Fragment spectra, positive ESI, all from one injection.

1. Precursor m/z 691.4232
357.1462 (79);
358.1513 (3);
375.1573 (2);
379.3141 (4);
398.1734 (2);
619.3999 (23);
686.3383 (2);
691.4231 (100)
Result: Ion C33H64NaO13+, likely [M+Na]+ of C33H64O13; structure open. This ion alone may not settle the call. Retention 8.9 min.
Fragment ions: m/z 619.3999 C30H60NaO11+ | m/z 691.4231 C33H64NaO13+ precursor

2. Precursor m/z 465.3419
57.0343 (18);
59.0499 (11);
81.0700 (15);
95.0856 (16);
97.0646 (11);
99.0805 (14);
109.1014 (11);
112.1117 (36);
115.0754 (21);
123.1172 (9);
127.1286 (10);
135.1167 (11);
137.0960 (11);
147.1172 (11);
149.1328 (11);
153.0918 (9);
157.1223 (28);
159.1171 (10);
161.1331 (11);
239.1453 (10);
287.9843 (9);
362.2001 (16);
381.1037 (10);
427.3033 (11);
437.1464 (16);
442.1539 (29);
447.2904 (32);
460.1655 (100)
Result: Best ion formula, uncertain: C24H49O8+. A better scan would help confirm this. Retention 8.8 min.

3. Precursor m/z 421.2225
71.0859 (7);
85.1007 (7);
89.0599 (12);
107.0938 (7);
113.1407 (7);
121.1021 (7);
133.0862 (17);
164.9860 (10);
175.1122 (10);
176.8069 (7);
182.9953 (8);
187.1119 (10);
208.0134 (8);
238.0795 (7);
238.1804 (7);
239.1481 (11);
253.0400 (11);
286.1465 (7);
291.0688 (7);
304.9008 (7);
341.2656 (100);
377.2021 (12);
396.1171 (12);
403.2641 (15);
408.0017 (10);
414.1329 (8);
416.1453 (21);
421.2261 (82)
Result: Precursor loses SO3 to 341.2656. By mass alone: 89.0599 C4H9O2+, 85.1007 C6H13+. Retention 9.0 min.

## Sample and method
Source given for the study: environmental samples
Mass spectrometer: LTQ Orbitrap Elite
Study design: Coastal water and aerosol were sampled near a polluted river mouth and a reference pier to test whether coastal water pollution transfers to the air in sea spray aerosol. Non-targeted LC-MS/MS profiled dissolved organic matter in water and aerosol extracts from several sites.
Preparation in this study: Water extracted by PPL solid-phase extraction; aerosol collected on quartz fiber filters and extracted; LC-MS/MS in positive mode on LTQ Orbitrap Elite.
Setting: coastal air
Method: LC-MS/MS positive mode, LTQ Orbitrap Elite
Site: Border Field
Material: aerosol
Latitude and longitude as deposited: 32.54 N, 117.12 W
Study: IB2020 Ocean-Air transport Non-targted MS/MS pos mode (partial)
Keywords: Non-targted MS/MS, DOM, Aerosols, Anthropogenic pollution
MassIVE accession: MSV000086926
